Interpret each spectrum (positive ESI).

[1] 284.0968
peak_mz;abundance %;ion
266.9629;7;
265.2578;8;
248.2446;8;
237.2075;9;
232.9981;7;
230.8986;7;
224.2154;7;
216.9832;7;
212.9734;9;
200.9829;9;
199.1654;8;
182.0738;7;
162.1488;9;
152.0565;100;C5H6N5O+
139.1118;7;
136.0611;8;C5H6N5+
121.0599;10;C3H9N2O3+
115.0550;11;
ID: Tentative composition C10H14N5O5+. Confidence 0.87. It comes off at 1.1 min.
Structure candidates for C10H13N5O5 [M+H]+, most likely first: 0.15 Guanosine, Nc1nc2c(ncn2C2OC(CO)C(O)C2O)c(=O)[nH]1; 0.85 something else

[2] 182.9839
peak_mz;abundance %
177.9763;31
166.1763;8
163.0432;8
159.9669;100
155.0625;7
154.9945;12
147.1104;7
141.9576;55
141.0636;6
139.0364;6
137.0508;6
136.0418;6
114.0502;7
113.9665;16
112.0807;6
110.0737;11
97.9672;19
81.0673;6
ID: Reads as inorganic or metal-containing ion. Confidence 0.80. It comes off at 1.1 min.

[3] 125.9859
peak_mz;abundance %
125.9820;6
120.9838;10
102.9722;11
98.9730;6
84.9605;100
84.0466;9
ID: Reads as calcium adduct ion (CaC3H4NO2+). Confidence 0.65. It comes off at 1.1 min.

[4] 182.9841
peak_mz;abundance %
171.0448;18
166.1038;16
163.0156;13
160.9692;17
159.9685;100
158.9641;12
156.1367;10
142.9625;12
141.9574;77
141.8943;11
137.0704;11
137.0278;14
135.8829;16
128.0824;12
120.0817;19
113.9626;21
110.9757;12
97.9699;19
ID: Reads as inorganic or metal-containing ion. This scan alone may not settle the call. Confidence 0.78. It comes off at 1.1 min.

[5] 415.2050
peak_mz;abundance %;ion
413.1887;11;
389.2166;9;
344.2123;7;
339.2220;11;
259.1394;7;
253.1503;7;
250.1265;100;C10H20NO6+
221.0559;7;C10H9N2O4+
204.0860;59;C8H14NO5+
204.0338;10;
186.0758;45;C8H12NO4+
168.0617;14;
144.0646;11;C6H10NO3+
138.0548;25;C7H8NO2+
137.0471;22;C7H7NO2+•
132.1041;8;
127.0580;8;
126.0545;31;C6H8NO2+
ID: Tentative composition C19H31N2O8+. Likely class: Organooxygen compounds. Confidence 0.58. It comes off at 1.1 min.

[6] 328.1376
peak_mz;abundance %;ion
326.0452;5;
321.6815;5;
312.1327;6;
311.1308;20;
310.1265;100;C15H20NO6+ loss of H2O
310.0745;11;
293.1180;6;
292.1194;20;
288.0758;6;
265.1262;6;
264.1140;22;
246.1139;7;
201.0158;8;
166.0854;31;C9H12NO2+
166.0631;5;
132.0771;11;
121.0835;6;
120.0802;32;C8H10N+
ID: Likely formula C15H21NO7 ([M+H]+, ion C15H22NO7+). Confidence 0.80. It comes off at 1.2 min.

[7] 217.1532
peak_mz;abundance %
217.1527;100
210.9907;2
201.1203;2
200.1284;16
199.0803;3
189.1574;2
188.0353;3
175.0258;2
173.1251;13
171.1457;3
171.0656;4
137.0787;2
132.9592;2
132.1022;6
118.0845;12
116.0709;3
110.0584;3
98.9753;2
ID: Likely formula C10H20N2O3 ([M+H]+, ion C10H21N2O3+). It comes off at 1.2 min.

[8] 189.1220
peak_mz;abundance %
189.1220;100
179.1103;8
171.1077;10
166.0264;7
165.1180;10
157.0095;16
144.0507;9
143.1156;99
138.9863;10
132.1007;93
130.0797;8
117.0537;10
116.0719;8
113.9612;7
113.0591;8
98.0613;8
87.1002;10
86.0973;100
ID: The ion is C8H17N2O3+. This scan alone may not settle the call. It comes off at 1.0 min.

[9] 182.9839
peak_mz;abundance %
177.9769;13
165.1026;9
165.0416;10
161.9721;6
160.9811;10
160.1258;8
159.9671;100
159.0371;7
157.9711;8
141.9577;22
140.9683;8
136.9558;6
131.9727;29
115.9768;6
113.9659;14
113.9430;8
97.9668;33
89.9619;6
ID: Reads as inorganic or metal-containing ion. Confidence 0.80. It comes off at 1.1 min.

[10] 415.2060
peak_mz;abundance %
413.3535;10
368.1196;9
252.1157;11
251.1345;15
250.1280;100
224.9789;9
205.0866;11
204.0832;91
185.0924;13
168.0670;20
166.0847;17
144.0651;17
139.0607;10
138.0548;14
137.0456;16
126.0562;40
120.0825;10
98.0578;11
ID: By mass alone: 144.0651 C6H10NO3+. It comes off at 1.1 min.

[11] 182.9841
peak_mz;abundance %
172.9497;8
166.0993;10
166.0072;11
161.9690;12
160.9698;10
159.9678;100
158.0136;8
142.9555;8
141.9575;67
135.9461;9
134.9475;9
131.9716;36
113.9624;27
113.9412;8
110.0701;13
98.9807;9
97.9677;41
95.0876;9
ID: Reads as inorganic or metal-containing ion. Confidence 0.80. It comes off at 1.3 min.

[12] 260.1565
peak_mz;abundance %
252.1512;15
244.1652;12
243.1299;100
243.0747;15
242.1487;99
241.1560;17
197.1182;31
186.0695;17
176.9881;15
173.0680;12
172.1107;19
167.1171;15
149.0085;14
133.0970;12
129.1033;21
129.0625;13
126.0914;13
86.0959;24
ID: Precursor loses NH3 to 243.1299. By mass alone: 86.0959 C5H12N+. Possible markers: 86.0959 (leucine or isoleucine immonium). It comes off at 1.2 min.

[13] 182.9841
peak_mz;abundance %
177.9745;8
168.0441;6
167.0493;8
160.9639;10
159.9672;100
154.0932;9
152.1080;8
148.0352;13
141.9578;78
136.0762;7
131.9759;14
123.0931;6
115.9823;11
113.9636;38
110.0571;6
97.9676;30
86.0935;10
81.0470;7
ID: Reads as inorganic or metal-containing ion. Confidence 0.80. It comes off at 1.0 min.

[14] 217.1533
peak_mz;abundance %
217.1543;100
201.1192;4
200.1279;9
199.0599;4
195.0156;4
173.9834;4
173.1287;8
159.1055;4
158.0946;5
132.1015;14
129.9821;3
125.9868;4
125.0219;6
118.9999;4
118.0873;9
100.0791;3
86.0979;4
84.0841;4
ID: Tentative composition C10H21N2O3+. It comes off at 1.2 min.

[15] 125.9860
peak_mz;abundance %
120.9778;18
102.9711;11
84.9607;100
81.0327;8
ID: Reads as calcium adduct ion (CaC3H4NO2+). Confidence 0.65. It comes off at 1.0 min.

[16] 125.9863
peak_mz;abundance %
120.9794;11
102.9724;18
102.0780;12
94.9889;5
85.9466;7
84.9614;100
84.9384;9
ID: Reads as calcium adduct ion (CaC3H4NO2+). Confidence 0.65. It comes off at 1.0 min.

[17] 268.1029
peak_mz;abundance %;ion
268.1019;6;C10H14N5O4+ (precursor)
250.1299;4;
181.1031;5;
153.0544;11;
152.0565;100;C5H6N5O+
137.0474;5;
135.0324;5;
120.0800;13;C8H10N+
117.0536;6;C5H9O3+
ID: [M+H]+ of C10H13N5O4; best candidate, uncertain: 2'-Deoxyguanosine, N=c1nc(O)c2ncn(C3CC(O)C(CO)O3)c2[nH]1. Likely class: Purine nucleosides. Confidence 0.56. It comes off at 1.1 min.
Structure candidates for C10H13N5O4 [M+H]+, most likely first: 0.56 2'-Deoxyguanosine, N=c1nc(O)c2ncn(C3CC(O)C(CO)O3)c2[nH]1; 0.04 Nc1nc(=O)c2ncn(C3OC(CO)CC3O)c2[nH]1; 0.40 something else

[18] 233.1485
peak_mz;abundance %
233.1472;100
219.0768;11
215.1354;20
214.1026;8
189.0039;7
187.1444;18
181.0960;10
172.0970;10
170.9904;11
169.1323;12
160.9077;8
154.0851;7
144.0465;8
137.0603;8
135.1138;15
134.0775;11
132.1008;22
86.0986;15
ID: Likely formula C10H20N2O4 ([M+H]+, ion C10H21N2O4+). It comes off at 1.0 min.

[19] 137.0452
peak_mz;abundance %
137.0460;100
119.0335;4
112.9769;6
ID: The ion is C5H5N4O+. This scan alone may not settle the call. It comes off at 1.0 min.

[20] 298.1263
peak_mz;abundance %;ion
282.1469;13;
282.1228;11;
281.1062;14;
280.1176;100;C14H18NO5+ loss of H2O
279.1311;12;
265.2409;12;
262.1053;21;C14H16NO4+ loss of 2 H2O
244.1141;12;
239.1065;13;
234.1116;61;C13H16NO3+ loss of CH2O2 + H2O
207.0344;11;
146.0152;10;
131.0571;34;
126.0784;10;
121.0573;10;
120.0810;23;C8H10N+
119.0859;11;C9H11+
86.0978;10;
ID: Tentative composition C14H20NO6+. Confidence 0.82. It comes off at 1.3 min.

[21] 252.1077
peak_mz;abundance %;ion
252.1083;43;C10H14N5O3+ (precursor)
137.0455;17;C5H5N4O+
136.0613;100;C5H6N5+
117.0570;4;
ID: [M+H]+ of C10H13N5O3; best candidate, uncertain: Deoxyadenosine, Nc1ncnc2c1ncn2C1CC(O)C(CO)O1. Confidence 0.60. It comes off at 1.1 min.
Structure candidates for C10H13N5O3 [M+H]+, most likely first: 0.60 Deoxyadenosine, Nc1ncnc2c1ncn2C1CC(O)C(CO)O1; 0.04 5'-deoxyadenosine, CC1OC(n2cnc3c(N)ncnc32)C(O)C1O; 0.04 cordycepin, Nc1ncnc2c1ncn2C1OC(CO)CC1O; 0.32 something else

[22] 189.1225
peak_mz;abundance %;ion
189.1228;100;C8H17N2O3+ (precursor)
180.9895;7;
175.1175;7;
173.9801;6;
172.0939;5;
164.9824;8;
164.1003;7;
161.0931;5;
154.0480;8;
144.1225;6;
143.1175;68;C7H15N2O+ loss of CH2O2
132.1025;58;C6H14NO2+ loss of C2H3NO
131.9590;6;
128.0693;7;C6H10NO2+ loss of C2H7NO
115.0887;5;
86.0978;74;
84.0804;12;C5H10N+
75.0560;6;C2H7N2O+
ID: Likely formula C8H16N2O3 ([M+H]+, ion C8H17N2O3+). Likely class: Carboxylic acids and derivatives. This scan alone may not settle the call. Confidence 0.93. It comes off at 1.0 min.
Structure candidates for C8H16N2O3 [M+H]+, most likely first: 0.15 Gly-Ile, CCC(C)C(NC(=O)CN)C(=O)O; 0.85 something else

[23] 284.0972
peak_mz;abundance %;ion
278.1458;6;
278.0090;6;
275.2639;6;
265.2506;12;
263.0599;7;
247.2441;10;
245.1811;9;
166.0853;19;
164.9827;6;
152.0548;100;C4H10NO5+
146.9929;6;
139.1450;7;
139.1058;10;
135.1170;7;
135.0327;10;
120.0804;7;C8H10N+
113.1344;7;
85.1023;6;
ID: Likely formula C10H13N5O5 ([M+H]+, ion C10H14N5O5+). This scan alone may not settle the call. Confidence 0.78. It comes off at 1.1 min.

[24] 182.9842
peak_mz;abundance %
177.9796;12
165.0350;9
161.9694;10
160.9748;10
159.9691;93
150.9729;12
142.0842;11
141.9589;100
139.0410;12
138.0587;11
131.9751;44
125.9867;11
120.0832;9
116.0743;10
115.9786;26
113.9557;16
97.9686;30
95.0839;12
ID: Reads as inorganic or metal-containing ion. Confidence 0.80. It comes off at 1.2 min.

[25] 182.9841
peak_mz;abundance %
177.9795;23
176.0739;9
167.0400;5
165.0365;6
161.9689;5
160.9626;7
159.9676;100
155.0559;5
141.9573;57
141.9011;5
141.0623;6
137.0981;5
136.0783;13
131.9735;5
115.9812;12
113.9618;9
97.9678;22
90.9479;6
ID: Reads as inorganic or metal-containing ion. Confidence 0.80. It comes off at 1.0 min.

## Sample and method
Species: Mus musculus
Mass spectrometer: maXis
Strain: C57Bl/6
Treatment: high-fat diet
Time: 6 months
Health: T1d, NASH driven HCC
Extract: ethanol-water (9:1)
Antibiotics: none
Material: feces
Method: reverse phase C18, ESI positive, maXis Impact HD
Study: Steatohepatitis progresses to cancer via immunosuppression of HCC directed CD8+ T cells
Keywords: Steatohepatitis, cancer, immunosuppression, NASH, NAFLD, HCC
